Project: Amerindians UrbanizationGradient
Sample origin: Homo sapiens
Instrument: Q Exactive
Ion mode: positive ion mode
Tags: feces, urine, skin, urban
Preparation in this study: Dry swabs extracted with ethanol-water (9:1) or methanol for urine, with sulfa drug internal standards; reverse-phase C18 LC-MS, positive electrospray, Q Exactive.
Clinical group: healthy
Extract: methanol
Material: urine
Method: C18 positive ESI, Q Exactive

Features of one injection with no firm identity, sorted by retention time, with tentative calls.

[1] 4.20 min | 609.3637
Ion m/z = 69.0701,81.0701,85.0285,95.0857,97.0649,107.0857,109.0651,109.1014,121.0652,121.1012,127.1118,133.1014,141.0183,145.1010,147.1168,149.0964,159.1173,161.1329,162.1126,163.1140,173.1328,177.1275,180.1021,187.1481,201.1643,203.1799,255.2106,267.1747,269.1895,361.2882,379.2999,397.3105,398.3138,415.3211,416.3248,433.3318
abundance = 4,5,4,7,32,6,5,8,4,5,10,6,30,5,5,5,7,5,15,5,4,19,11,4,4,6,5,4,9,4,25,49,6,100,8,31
assignment = C5H9+,C6H9+,C4H5O2+,C7H11+,C6H9O+,C8H11+,C7H9O+,C8H13+,C8H9O+,C9H13+,C8H15O+,C10H13+,C6H5O4+,C11H13+,C11H15+,C10H13O+,C12H15+,C12H17+,-,-,C13H17+,C12H17O+,-,-,C15H21+,C15H23+,C19H27+,C19H23O+,C19H25O+,-,C27H39O+,C27H41O2+,-,C27H43O3+ loss of C6H10O7,-,C27H45O4+ loss of C6H8O6
Annotation?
Ion C33H53O10+, likely [M+H]+ of C33H52O10; structure open. Confidence 0.87.

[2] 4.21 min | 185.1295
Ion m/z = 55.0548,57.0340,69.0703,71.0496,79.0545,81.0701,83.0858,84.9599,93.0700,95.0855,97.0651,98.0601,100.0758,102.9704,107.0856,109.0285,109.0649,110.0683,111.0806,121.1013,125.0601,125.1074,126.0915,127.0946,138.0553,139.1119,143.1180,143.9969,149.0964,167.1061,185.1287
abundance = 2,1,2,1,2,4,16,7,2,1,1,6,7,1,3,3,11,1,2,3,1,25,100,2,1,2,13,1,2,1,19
assignment = -,-,-,-,-,-,C6H11+ loss of C3H6N2O2,-,-,-,-,C5H8NO+ loss of C4H9NO,C5H10NO+ loss of C4H7NO,-,-,-,C7H9O+ loss of C2H8N2O,-,-,-,-,C7H13N2+ loss of C2H4O2,C7H12NO+ loss of C2H5NO,-,-,-,C7H15N2O+ loss of C2H2O,-,-,-,C9H17N2O2+ (precursor)
Identity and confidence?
Ion C9H17N2O2+, likely [M+H]+ of C9H16N2O2; structure open. Confidence 0.81.
Chance of each structure for C9H16N2O2 [M+H]+: 0.35 N-[3-(2-oxopyrrolidin-1-yl)propyl]acetamide, CC(=O)NCCCN1CCCC1=O; 0.65 not listed

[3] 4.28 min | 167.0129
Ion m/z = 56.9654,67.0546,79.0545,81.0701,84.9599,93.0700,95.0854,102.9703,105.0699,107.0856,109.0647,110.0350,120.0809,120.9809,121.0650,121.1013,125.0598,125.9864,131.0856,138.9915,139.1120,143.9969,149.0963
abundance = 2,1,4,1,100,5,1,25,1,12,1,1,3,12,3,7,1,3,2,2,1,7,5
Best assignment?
Likely inorganic or metal-containing ion. Confidence 0.80.

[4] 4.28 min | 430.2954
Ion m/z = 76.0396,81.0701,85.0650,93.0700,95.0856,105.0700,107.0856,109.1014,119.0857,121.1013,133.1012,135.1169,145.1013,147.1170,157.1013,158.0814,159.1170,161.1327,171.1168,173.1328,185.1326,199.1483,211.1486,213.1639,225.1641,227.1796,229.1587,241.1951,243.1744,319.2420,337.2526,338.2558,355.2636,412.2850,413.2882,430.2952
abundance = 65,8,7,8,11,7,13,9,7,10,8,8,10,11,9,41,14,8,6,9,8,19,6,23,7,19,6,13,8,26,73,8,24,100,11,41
assignment = C2H6NO2+,C6H9+,C5H9O+,C7H9+,C7H11+,C8H9+,C8H11+,C8H13+,C9H11+,C9H13+,C10H13+,C10H15+,C11H13+,C11H15+,C12H13+,C7H12NO3+ from *C(C)CCC(=O)NCC(=O)O,C12H15+,C12H17+,C13H15+,C13H17+,C14H17+,C15H19+,C16H19+,C16H21+,C17H21+,C17H23+,C16H21O+,C18H25+ loss of C8H15NO4,C17H23O+ loss of C9H17NO3,C24H31+ loss of C2H9NO4,C24H33O+ loss of C2H7NO3,-,C24H35O2+ loss of C2H5NO2,C26H38NO3+ loss of H2O,-,C26H40NO4+ (precursor)
What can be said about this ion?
Likely glycohyocholic acid, CC(CCC(=O)NCC(=O)O)C1CCC2C3C(O)C(O)C4CC(O)CCC4(C)C3CCC12C (C26H43NO6, [M+H-2H2O]+). Class: Steroids and steroid derivatives. Confidence 0.85.
Chance of each structure for C26H43NO6 [M+H-2H2O]+: 0.85 glycohyocholic acid, CC(CCC(=O)NCC(=O)O)C1CCC2C3C(O)C(O)C4CC(O)CCC4(C)C3CCC12C; 0.15 not listed

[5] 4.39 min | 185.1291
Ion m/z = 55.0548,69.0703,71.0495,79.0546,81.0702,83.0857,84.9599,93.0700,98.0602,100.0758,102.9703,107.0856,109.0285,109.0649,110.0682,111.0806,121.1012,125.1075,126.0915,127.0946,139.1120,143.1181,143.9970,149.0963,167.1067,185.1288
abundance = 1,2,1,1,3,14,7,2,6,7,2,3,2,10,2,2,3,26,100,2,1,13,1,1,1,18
assignment = -,-,-,-,-,C6H11+ loss of C3H6N2O2,-,-,C5H8NO+ loss of C4H9NO,C5H10NO+ loss of C4H7NO,-,-,-,C7H9O+ loss of C2H8N2O,-,-,-,C7H13N2+ loss of C2H4O2,C7H12NO+ loss of C2H5NO,-,-,C7H15N2O+ loss of C2H2O,-,-,-,C9H17N2O2+ (precursor)
What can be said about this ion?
Ion C9H17N2O2+, likely [M+H]+ of C9H16N2O2; structure open. Confidence 0.80.
Chance of each structure for C9H16N2O2 [M+H]+: 0.35 N-[3-(2-oxopyrrolidin-1-yl)propyl]acetamide, CC(=O)NCCCN1CCCC1=O; 0.65 not listed

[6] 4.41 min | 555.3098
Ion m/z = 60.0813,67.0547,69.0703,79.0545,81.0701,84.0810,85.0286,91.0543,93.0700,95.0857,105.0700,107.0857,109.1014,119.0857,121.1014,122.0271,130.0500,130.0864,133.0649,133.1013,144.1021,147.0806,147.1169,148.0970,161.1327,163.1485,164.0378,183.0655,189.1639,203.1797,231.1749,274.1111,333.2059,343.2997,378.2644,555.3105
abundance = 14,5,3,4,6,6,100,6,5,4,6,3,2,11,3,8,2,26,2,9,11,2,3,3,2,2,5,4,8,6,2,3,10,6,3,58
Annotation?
Fragments with one fitting formula: 144.1021 C7H14NO2+, 133.1013 C10H13+, 130.0864 C6H12NO2+, 119.0857 C9H11+, 105.0700 C8H9+, 91.0543 C7H7+, 85.0286 C4H5O2+, 84.0810 C5H10N+, 81.0701 C6H9+, 60.0813 C3H10N+. Commonly read as 85.0286 (the acylcarnitine marker), though other structures fit. Candidate ion formulas, none certain: C28H47N2O7S+, score 0.48.

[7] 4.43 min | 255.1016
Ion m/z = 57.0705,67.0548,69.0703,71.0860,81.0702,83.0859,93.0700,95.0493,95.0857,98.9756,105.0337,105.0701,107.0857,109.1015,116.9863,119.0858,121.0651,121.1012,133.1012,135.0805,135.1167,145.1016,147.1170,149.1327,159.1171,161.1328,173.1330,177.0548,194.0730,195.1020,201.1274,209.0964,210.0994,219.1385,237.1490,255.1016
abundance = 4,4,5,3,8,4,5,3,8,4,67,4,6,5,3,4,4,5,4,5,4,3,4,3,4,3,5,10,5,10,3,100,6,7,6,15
assignment = C4H9+ loss of C12H6O3,-,C5H9+ loss of C11H6O3,-,C6H9+ loss of C10H6O3,-,C7H9+ loss of C9H6O3,-,-,-,C7H5O+ benzoyl,C8H9+ loss of C8H6O3,C8H11+ loss of C8H4O3,-,-,C9H11+ loss of C7H4O3,-,-,-,C9H11O+ loss of C7H4O2,-,-,-,-,-,-,-,C10H9O3+ from *C(=O)c1cccc(C(C)C(=O)O)c1,-,-,-,C15H13O+ loss of CH2O2,-,-,-,C16H15O3+ (precursor)
What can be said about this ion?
Likely Ketoprofen, CC(C(=O)O)c1cccc(C(=O)c2ccccc2)c1 (C16H14O3, [M+H]+). Class: Benzene and substituted derivatives. Confidence 0.72.
Chance of each structure for C16H14O3 [M+H]+: 0.72 Ketoprofen, CC(C(=O)O)c1cccc(C(=O)c2ccccc2)c1; 0.28 not listed

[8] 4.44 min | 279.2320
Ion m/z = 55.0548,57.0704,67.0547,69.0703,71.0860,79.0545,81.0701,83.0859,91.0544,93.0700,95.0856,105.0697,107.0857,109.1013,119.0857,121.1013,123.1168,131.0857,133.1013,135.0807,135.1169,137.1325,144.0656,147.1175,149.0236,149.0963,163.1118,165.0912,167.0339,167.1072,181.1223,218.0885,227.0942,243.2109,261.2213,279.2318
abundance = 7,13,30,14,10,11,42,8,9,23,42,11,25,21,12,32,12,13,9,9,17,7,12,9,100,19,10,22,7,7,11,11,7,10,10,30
assignment = C4H7+,C4H9+,C5H7+,C5H9+,C5H11+,C6H7+,C6H9+ loss of C12H22O2,C6H11+ loss of C12H20O2,C7H7+ loss of C11H24O2,C7H9+ loss of C11H22O2,C7H11+ loss of C11H20O2,C8H9+ loss of C10H22O2,C8H11+ loss of C10H20O2,C8H13+ loss of C10H18O2,C9H11+ loss of C9H20O2,C9H13+ loss of C9H18O2,C9H15+ loss of C9H16O2,C10H11+ loss of C8H20O2,C10H13+ loss of C8H18O2,C9H11O+ loss of C9H20O,C10H15+ loss of C8H16O2,C10H17+ loss of C8H14O2,-,C11H15+ loss of C7H16O2,-,C10H13O+ loss of C8H18O,C11H15O+ loss of C7H16O,C10H13O2+ loss of C8H18,-,C10H15O2+ loss of C8H16,C11H17O2+ loss of C7H14,-,-,C18H27+ loss of 2 H2O,C18H29O+ loss of H2O,C18H31O2+ (precursor)
Best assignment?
Ion formula C18H31O2+; adduct and structure open. Class: Fatty Acyls. Confidence 1.00.

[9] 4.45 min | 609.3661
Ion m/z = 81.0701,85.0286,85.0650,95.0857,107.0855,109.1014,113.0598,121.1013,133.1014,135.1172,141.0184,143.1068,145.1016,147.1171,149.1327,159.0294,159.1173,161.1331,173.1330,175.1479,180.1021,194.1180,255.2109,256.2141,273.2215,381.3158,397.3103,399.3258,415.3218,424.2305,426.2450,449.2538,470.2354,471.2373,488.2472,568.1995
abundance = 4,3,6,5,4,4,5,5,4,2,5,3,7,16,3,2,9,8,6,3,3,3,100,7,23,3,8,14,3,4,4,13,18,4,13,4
assignment = -,-,C5H9O+,C7H11+,-,C8H13+,C6H9O2+,C9H13+,-,-,C6H5O4+,-,C11H13+,C11H15+,-,-,C12H15+,C12H17+,C13H17+,-,-,-,C19H27+,-,C19H29O+,-,C27H41O2+,C27H43O2+,-,-,-,C25H37O7+ loss of C8H16O3,-,-,-,-
Which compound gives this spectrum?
Ion C33H53O10+, likely [M+H]+ of C33H52O10; structure open. A better scan would help confirm this. Confidence 0.81.

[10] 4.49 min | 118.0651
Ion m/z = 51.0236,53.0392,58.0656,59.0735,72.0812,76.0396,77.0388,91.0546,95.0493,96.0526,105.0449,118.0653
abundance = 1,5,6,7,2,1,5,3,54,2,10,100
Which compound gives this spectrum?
Tentative composition C8H8N+.

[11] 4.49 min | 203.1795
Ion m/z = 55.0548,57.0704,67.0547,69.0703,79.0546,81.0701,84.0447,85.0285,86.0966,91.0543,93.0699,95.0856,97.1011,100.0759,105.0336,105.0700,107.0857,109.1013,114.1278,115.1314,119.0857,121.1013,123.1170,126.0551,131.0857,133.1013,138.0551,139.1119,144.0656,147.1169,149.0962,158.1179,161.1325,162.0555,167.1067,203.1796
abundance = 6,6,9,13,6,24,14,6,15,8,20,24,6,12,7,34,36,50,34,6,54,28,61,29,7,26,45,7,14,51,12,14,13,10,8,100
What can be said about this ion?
Losses from the precursor: C3H6 to 161.1325, C4H8 to 147.1169. Fragments with one fitting formula: 161.1325 C12H17+, 147.1169 C11H15+, 133.1013 C10H13+, 131.0857 C10H11+, 123.1170 C9H15+, 121.1013 C9H13+, 119.0857 C9H11+, 109.1013 C8H13+, 107.0857 C8H11+, 105.0700 C8H9+, 97.1011 C7H13+, 95.0856 C7H11+, 93.0699 C7H9+, 91.0543 C7H7+, 81.0701 C6H9+, 79.0546 C6H7+, 69.0703 C5H9+, 67.0547 C5H7+, 57.0704 C4H9+, 55.0548 C4H7+.

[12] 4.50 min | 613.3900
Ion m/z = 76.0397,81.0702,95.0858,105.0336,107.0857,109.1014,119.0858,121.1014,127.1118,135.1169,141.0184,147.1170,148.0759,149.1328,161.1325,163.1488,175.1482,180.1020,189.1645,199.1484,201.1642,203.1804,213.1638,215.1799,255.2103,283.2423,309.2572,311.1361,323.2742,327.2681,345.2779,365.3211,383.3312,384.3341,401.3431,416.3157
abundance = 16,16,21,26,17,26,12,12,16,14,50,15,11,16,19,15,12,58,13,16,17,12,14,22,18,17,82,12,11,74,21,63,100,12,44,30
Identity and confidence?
Fragments with one fitting formula: 163.1488 C12H19+, 161.1325 C12H17+, 149.1328 C11H17+, 147.1170 C11H15+, 135.1169 C10H15+, 127.1118 C8H15O+, 121.1014 C9H13+, 119.0858 C9H11+, 109.1014 C8H13+, 107.0857 C8H11+, 95.0858 C7H11+, 81.0702 C6H9+, 76.0397 C2H6NO2+. Candidate ion formulas, none certain: C32H57N2O7S+, score 0.08.

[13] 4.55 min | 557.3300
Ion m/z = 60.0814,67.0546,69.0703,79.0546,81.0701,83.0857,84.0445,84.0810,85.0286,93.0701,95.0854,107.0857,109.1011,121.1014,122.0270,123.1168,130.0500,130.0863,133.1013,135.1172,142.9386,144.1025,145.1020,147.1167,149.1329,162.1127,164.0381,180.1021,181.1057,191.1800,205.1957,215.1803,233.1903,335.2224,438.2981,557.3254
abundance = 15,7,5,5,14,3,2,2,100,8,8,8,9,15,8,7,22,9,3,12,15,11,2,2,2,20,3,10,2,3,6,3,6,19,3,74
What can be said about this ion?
Fragments with one fitting formula: 162.1127 C7H16NO3+, 144.1025 C7H14NO2+, 135.1172 C10H15+, 130.0863 C6H12NO2+, 130.0500 C5H8NO3+, 123.1168 C9H15+, 121.1014 C9H13+, 109.1011 C8H13+, 107.0857 C8H11+, 95.0854 C7H11+, 93.0701 C7H9+, 85.0286 C4H5O2+, 81.0701 C6H9+, 79.0546 C6H7+, 69.0703 C5H9+, 67.0546 C5H7+, 60.0814 C3H10N+. Commonly read as 85.0286 (the acylcarnitine marker), though other structures fit.

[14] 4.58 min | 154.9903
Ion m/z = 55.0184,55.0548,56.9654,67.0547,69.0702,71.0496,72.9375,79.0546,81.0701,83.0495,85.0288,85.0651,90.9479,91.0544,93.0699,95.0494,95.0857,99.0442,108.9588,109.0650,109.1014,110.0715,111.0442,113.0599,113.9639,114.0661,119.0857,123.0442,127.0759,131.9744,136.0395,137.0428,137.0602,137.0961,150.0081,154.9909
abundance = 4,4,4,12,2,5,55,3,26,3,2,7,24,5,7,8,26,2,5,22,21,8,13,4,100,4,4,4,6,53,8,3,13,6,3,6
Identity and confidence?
Reads as iron adduct ion (FeC4H7N2O+). Confidence 0.93.

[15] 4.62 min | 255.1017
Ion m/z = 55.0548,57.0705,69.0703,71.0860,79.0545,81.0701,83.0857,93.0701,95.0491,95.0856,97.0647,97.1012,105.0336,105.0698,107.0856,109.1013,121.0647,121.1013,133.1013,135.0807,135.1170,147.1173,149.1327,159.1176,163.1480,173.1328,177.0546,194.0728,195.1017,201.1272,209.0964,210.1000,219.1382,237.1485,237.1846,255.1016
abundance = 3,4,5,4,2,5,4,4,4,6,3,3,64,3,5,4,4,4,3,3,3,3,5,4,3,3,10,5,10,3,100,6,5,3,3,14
assignment = -,-,C5H9+ loss of C11H6O3,-,-,C6H9+ loss of C10H6O3,-,C7H9+ loss of C9H6O3,-,-,-,-,C7H5O+ benzoyl,-,C8H11+ loss of C8H4O3,-,-,-,-,-,-,-,-,-,-,-,C10H9O3+ from *C(=O)c1cccc(C(C)C(=O)O)c1,-,-,-,C15H13O+ loss of CH2O2,-,-,-,-,C16H15O3+ (precursor)
Which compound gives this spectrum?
Likely Ketoprofen, CC(C(=O)O)c1cccc(C(=O)c2ccccc2)c1 (C16H14O3, [M+H]+). Class: Benzene and substituted derivatives. Confidence 0.72.
Chance of each structure for C16H14O3 [M+H]+: 0.72 Ketoprofen, CC(C(=O)O)c1cccc(C(=O)c2ccccc2)c1; 0.28 not listed
